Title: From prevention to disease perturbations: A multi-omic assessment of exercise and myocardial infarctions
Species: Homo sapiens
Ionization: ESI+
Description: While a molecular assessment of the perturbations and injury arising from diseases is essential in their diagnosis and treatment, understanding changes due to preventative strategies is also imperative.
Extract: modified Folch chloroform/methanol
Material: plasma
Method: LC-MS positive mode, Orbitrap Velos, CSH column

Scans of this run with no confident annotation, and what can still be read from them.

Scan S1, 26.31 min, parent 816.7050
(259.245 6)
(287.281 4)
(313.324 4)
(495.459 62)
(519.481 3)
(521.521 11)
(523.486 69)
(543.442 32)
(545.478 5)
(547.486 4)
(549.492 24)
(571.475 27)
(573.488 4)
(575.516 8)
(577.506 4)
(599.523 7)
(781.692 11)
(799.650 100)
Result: Ion formula probably C51H94NO6+.

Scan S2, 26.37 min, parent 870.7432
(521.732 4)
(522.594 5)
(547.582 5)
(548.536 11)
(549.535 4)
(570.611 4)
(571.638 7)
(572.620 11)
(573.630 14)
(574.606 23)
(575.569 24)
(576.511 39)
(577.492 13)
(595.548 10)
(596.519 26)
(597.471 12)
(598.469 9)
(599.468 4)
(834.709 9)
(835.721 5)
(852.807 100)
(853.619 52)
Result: Ion formula probably C55H98NO6+. The selected precursor is its M+2 isotope peak.

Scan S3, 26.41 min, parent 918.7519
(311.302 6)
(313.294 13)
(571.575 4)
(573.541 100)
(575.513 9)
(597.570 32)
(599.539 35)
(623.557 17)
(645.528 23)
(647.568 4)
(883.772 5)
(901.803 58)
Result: Ion formula probably C59H100NO6+.

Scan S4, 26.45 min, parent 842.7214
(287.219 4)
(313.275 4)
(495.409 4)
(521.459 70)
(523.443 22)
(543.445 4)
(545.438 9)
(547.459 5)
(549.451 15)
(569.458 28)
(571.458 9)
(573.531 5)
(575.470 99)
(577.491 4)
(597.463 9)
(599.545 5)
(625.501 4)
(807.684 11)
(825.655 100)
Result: Ion formula probably C53H96NO6+.

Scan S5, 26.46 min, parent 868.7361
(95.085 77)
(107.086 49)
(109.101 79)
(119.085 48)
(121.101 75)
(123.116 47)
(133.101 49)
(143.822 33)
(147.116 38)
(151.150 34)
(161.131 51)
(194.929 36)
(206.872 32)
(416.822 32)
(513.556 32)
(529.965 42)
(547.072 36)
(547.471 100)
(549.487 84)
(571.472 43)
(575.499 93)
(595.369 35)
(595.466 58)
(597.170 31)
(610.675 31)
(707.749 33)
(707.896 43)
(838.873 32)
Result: Ion C55H98NO6+, likely [M+NH4]+ of C55H94O6; structure open.

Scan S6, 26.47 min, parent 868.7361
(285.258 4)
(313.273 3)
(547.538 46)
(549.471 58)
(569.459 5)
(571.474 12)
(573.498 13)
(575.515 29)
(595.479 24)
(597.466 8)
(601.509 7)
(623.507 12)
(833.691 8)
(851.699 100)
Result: Ion formula probably C55H98NO6+.

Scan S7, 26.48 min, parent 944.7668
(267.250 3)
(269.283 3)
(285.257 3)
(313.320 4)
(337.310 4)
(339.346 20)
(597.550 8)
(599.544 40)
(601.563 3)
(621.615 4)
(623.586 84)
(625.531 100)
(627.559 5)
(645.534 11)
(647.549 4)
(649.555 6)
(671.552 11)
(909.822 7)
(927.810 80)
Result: Ion formula probably C61H102NO6+.

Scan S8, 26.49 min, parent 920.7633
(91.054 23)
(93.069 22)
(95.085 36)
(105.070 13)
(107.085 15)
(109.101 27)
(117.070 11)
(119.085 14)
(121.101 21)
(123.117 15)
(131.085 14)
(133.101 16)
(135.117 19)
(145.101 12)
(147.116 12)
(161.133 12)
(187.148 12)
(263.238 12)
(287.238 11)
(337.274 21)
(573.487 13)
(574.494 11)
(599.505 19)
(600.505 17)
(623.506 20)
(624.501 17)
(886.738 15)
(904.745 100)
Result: Composition C59H102NO6+; not identified further. Likely class: Glycerolipids.
Peak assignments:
91.054 = C7H7+
93.069 = C7H9+
95.085 = C7H11+
105.070 = C8H9+
107.085 = C8H11+
109.101 = C8H13+
117.070 = C9H9+
119.085 = C9H11+
121.101 = C9H13+
123.117 = C9H15+
131.085 = C10H11+
133.101 = C10H13+
135.117 = C10H15+
145.101 = C11H13+
147.116 = C11H15+
161.133 = C12H17+
187.148 = C14H19+
287.238 = C20H31O+
337.274 = C21H37O3+
573.487 = C37H65O4+
574.494 = C37H66O4+•
599.505 = C39H67O4+
886.738 = C59H98O5+•

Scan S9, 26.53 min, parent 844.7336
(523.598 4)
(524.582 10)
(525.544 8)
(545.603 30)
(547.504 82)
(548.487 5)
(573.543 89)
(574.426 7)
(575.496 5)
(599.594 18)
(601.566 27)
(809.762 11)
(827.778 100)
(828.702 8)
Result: Ion formula probably C53H98NO6+. A better scan would help confirm this.

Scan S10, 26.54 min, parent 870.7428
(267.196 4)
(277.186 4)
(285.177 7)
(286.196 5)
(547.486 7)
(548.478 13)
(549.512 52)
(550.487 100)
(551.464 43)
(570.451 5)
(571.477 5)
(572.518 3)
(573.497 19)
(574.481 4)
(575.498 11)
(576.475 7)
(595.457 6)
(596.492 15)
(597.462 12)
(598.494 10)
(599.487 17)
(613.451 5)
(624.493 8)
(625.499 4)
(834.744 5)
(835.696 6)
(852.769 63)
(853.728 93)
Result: Ion formula probably C55H98NO6+. The selected precursor is its M+2 isotope peak.

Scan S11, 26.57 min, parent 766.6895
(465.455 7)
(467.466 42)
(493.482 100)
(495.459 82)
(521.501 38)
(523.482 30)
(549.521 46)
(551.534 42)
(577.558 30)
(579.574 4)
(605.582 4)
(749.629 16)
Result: Composition C47H92NO6+; not identified further. A better scan would help confirm this.

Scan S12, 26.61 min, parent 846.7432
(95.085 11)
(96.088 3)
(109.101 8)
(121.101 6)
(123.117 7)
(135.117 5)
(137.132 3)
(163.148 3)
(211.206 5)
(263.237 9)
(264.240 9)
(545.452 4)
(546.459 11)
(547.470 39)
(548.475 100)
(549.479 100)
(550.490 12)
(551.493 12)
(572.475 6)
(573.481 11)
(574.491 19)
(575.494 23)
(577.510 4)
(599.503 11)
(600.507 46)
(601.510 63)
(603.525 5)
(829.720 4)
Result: Composition C53H98NO6+; not identified further. The selected precursor is its M+2 isotope peak.

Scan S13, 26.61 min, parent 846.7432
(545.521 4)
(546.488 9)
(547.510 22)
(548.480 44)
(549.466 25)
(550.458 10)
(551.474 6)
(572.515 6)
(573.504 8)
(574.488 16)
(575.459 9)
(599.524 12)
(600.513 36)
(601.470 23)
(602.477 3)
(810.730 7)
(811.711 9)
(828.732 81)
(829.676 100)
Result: Ion formula probably C53H98NO6+. The selected precursor is its M+2 isotope peak.

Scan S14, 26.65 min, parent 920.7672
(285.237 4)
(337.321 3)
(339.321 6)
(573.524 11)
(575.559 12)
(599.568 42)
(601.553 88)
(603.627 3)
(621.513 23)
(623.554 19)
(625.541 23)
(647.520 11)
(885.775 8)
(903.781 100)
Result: Ion formula probably C59H102NO6+.

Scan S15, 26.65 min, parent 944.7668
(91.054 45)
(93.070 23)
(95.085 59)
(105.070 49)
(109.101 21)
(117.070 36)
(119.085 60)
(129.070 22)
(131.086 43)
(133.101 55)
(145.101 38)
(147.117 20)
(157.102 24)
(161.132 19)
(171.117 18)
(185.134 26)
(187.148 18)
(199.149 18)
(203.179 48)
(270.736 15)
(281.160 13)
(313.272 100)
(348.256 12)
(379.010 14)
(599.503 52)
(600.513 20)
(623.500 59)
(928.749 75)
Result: Composition C61H102NO6+; not identified further. Likely class: Glycerolipids.
Peak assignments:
91.054 = C7H7+
93.070 = C7H9+
95.085 = C7H11+
105.070 = C8H9+
109.101 = C8H13+
117.070 = C9H9+
119.085 = C9H11+
129.070 = C10H9+
131.086 = C10H11+
133.101 = C10H13+
145.101 = C11H13+
147.117 = C11H15+
157.102 = C12H13+
161.132 = C12H17+
171.117 = C13H15+
187.148 = C14H19+
199.149 = C15H19+
203.179 = C15H23+
599.503 = C39H67O4+
600.513 = C42H66NO+
928.749 = C61H100O6+•

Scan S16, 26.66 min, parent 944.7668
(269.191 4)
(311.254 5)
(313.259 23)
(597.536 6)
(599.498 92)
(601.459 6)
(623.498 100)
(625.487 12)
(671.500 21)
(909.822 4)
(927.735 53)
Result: Composition C61H102NO6+; not identified further. A better scan would help confirm this.

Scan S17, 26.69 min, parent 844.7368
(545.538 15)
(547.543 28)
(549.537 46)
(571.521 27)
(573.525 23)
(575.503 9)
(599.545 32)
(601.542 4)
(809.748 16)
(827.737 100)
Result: Ion formula probably C53H98NO6+. Likely class: Glycerolipids. A better scan would help confirm this.
Peak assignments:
547.543 = C37H71O2+
573.525 = C38H69O3+
575.503 = C37H67O4+
827.737 = C53H97NO5+•

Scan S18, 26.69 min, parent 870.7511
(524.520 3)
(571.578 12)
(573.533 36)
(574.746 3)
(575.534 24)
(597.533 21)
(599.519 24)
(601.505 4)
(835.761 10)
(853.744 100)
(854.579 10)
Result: Ion formula probably C55H100NO6+.

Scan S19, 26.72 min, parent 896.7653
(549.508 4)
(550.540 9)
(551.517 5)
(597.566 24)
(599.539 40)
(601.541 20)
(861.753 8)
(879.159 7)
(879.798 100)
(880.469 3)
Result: Composition C57H102NO6+; not identified further. A better scan would help confirm this. Some main peaks are unassigned, so the spectrum may be mixed.
